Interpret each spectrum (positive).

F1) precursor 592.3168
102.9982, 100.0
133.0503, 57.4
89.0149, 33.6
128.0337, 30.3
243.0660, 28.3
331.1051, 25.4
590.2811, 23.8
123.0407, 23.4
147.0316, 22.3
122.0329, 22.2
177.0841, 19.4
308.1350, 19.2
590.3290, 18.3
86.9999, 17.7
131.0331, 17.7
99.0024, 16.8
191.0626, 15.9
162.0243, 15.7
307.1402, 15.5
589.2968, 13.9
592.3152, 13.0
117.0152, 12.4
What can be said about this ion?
Low-mass fragments fit 128.0337 C5H6NO3+. No confident formula. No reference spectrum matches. Elutes at 150 s.

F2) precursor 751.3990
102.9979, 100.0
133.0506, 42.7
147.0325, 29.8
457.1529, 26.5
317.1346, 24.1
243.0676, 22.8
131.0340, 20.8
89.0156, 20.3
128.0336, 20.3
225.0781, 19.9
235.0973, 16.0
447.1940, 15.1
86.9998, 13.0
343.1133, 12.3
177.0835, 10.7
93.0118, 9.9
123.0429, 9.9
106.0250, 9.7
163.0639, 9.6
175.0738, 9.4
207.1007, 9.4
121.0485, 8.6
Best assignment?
Low-mass fragments fit 133.0506 C6H5N4+, 131.0340 C5H7O4+. No confident formula. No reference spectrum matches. Elutes at 153 s.

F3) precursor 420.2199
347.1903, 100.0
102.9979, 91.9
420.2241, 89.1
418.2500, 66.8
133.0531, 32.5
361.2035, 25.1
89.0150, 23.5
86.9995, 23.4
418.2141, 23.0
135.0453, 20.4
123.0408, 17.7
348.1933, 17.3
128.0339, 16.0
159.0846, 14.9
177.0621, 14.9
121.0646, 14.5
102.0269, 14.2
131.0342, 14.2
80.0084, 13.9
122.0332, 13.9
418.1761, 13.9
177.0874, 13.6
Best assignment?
Low-mass fragments fit 131.0342 C5H7O4+, 128.0339 C5H6NO3+, 121.0646 C8H9O+. No confident formula. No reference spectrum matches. Elutes at 155 s.

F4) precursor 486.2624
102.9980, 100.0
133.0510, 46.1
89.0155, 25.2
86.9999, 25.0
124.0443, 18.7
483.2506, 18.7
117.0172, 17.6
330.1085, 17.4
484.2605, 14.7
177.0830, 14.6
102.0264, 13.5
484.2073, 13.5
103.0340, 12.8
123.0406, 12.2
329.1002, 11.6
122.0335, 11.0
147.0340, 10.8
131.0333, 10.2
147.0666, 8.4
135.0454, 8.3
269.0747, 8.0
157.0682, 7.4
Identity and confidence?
Low-mass fragments fit 147.0666 C7H7N4+, 133.0510 C6H5N4+. No confident formula. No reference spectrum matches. Elutes at 156 s.

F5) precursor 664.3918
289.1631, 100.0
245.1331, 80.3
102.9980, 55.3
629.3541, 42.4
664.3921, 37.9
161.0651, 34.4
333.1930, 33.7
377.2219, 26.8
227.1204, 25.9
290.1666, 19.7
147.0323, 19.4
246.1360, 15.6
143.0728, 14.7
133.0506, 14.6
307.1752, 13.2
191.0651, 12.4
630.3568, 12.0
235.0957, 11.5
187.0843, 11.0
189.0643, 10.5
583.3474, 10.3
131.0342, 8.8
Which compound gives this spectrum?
Precursor loses H2O + NH3 to 629.3541. Low-mass fragments fit 133.0506 C6H5N4+, 131.0342 C5H7O4+. No confident formula. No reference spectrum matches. Elutes at 179 s.

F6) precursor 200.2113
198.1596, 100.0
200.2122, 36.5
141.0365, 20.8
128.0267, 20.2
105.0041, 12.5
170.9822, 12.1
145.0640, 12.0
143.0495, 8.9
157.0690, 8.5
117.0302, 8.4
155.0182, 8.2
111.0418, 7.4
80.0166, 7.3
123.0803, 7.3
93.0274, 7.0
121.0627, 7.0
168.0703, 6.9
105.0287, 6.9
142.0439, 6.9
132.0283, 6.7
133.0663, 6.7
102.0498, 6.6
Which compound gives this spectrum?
No confident formula. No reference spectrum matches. Elutes at 179 s.

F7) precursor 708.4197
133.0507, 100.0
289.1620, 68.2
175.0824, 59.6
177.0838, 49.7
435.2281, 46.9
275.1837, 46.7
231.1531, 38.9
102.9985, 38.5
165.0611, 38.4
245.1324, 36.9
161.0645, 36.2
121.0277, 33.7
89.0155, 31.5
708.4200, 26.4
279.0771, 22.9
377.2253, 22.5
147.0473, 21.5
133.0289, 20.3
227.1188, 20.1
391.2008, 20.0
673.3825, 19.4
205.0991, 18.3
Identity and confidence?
Precursor loses H2O + NH3 to 673.3825. Low-mass fragments fit 133.0507 C6H5N4+. No confident formula. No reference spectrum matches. Elutes at 181 s.

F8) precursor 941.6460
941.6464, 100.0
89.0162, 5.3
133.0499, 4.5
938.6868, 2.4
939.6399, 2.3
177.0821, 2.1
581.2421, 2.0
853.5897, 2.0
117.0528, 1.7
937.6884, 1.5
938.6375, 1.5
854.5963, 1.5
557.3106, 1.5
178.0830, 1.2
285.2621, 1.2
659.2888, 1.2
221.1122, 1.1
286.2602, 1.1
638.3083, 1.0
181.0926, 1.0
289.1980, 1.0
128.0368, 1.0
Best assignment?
Low-mass fragments fit 133.0499 C5H9O4+. No confident formula. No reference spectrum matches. Elutes at 233 s.

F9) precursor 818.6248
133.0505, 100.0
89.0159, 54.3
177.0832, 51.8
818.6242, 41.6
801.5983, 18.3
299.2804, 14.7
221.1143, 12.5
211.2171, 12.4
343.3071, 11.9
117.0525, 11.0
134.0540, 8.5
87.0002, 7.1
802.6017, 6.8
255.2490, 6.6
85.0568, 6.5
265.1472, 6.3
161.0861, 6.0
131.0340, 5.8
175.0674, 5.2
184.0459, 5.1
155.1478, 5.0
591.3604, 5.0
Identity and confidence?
Precursor loses NH3 to 801.5983. Low-mass fragments fit 133.0505 C6H5N4+, 131.0340 C5H7O4+. No confident formula. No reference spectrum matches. Elutes at 242 s.

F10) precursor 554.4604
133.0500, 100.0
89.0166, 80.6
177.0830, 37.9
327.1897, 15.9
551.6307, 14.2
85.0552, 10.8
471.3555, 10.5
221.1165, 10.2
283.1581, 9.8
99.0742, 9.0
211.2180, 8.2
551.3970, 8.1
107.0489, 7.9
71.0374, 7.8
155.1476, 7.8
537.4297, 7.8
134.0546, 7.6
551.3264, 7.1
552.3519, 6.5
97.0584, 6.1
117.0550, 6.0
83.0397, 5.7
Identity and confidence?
Low-mass fragments fit 133.0500 C5H9O4+, 117.0550 C5H9O3+, 107.0489 C7H7O+. No confident formula. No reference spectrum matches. Elutes at 247 s.

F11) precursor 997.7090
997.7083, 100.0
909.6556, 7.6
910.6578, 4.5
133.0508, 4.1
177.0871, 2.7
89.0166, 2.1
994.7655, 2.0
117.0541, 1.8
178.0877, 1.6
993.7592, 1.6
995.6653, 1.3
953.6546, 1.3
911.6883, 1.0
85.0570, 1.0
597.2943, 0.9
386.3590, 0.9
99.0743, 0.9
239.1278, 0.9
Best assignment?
Low-mass fragments fit 133.0508 C6H5N4+, 117.0541 C5H9O3+. No confident formula. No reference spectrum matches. Elutes at 269 s.

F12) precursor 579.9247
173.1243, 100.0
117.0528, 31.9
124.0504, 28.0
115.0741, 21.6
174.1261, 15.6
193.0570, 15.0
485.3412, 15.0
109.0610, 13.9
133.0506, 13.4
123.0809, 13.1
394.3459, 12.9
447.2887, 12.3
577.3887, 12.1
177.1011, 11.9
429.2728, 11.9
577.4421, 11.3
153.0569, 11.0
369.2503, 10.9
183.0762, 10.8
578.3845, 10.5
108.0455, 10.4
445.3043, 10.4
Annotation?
Low-mass fragments fit 133.0506 C6H5N4+, 124.0504 C5H6N3O+, 123.0809 C8H11O+. No confident formula. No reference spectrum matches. Elutes at 282 s.

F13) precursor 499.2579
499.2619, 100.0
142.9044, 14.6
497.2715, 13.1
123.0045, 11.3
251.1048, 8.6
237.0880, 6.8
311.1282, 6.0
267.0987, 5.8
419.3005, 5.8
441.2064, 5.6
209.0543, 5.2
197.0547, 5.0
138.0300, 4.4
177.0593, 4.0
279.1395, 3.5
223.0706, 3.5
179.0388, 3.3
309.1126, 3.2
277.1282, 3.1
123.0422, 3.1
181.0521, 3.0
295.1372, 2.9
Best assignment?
Precursor loses SO3 to 419.3005. Low-mass fragments fit 138.0300 C5H4N3O2+. No confident formula. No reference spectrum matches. Elutes at 386 s.

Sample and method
Sample origin: Pseudo-nitzschia multistriata
Instrument: impact HD
Study design: and exo-metabolomes of different Pseudo-nitzschia multistriata diatom strains were profiled by LC-MS/MS. Cell pellets (endometabolome) and culture medium extracts (exometabolome) from many strains were analysed, together with medium blanks and QC runs.
This injection: material: culture supernatant (exometabolome); extract: methanol; C18 solid phase extraction
Study: Pseudo-nitzschia multistriata
Keywords: Pseudo-nitzschia, Natural Products, Endometabolome, Exometabolome
